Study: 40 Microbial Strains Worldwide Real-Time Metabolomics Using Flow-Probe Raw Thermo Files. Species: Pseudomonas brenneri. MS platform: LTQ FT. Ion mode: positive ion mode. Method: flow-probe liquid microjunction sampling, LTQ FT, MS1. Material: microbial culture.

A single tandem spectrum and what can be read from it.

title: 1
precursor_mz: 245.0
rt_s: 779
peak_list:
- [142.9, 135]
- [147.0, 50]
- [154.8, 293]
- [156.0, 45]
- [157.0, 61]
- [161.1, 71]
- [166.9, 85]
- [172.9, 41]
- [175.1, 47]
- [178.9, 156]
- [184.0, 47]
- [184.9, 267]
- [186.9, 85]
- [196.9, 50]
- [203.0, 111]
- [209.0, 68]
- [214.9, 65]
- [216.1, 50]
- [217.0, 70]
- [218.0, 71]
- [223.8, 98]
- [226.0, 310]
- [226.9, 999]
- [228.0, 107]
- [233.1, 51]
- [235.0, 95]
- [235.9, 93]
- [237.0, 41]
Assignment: Reads as inorganic or metal-containing ion. Confidence 0.65.
